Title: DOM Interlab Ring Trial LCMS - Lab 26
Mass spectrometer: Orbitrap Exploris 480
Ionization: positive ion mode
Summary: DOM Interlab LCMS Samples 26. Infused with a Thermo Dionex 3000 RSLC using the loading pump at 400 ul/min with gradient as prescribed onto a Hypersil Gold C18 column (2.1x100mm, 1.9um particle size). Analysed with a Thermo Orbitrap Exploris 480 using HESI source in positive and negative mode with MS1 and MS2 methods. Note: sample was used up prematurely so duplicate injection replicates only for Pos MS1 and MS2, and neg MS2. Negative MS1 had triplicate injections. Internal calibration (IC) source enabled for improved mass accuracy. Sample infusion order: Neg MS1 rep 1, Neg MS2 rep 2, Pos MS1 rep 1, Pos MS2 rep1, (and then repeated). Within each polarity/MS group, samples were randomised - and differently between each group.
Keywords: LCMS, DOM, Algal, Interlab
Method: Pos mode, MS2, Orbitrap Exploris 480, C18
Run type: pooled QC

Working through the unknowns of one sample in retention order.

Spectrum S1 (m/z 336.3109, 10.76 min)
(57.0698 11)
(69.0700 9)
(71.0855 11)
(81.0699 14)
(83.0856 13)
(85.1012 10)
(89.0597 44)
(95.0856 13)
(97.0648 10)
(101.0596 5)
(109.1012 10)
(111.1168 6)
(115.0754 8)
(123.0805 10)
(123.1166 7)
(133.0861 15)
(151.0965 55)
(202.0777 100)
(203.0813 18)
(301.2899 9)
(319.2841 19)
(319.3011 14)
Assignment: Ion formula C18H42NO4+; adduct and structure open. Likely class: Organooxygen compounds.
Peak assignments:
  m/z 57.0698 C4H9+
  m/z 69.0700 C5H9+
  m/z 71.0855 C5H11+
  m/z 81.0699 C6H9+
  m/z 83.0856 C6H11+
  m/z 85.1012 C6H13+
  m/z 95.0856 C7H11+
  m/z 97.0648 C6H9O+
  m/z 101.0596 C5H9O2+
  m/z 109.1012 C8H13+
  m/z 111.1168 C8H15+
  m/z 115.0754 C6H11O2+
  m/z 123.1166 C9H15+
  m/z 151.0965 C6H15O4+
  m/z 319.2841 C18H39O4+ (NH3 lost)

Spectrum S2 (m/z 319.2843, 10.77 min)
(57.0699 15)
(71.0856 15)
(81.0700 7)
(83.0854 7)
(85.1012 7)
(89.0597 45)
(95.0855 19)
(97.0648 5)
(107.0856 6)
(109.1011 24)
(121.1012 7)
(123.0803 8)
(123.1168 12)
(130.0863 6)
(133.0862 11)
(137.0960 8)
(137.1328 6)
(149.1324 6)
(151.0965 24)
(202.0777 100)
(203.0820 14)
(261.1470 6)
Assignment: Ion formula C18H39O4+; adduct and structure open. Likely class: Organooxygen compounds.
Peak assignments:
  m/z 57.0699 C4H9+
  m/z 71.0856 C5H11+
  m/z 81.0700 C6H9+
  m/z 83.0854 C6H11+
  m/z 85.1012 C6H13+
  m/z 95.0855 C7H11+
  m/z 97.0648 C6H9O+
  m/z 107.0856 C8H11+
  m/z 109.1011 C8H13+
  m/z 121.1012 C9H13+
  m/z 123.1168 C9H15+
  m/z 137.0960 C9H13O+
  m/z 137.1328 C10H17+
  m/z 149.1324 C11H17+
  m/z 151.0965 C6H15O4+

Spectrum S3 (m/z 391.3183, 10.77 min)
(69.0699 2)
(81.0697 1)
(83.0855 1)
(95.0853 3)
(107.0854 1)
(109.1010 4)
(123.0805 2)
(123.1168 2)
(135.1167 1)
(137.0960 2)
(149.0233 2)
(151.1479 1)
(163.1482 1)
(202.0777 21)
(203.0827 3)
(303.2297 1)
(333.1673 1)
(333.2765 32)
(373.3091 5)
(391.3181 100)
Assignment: Small ions: 137.0960 C9H13O+, 123.1168 C9H15+, 109.1010 C8H13+, 95.0853 C7H11+. Ranked ion formulas (unconfirmed): C23H44NaO3+ (score 0.28, explains 87%).
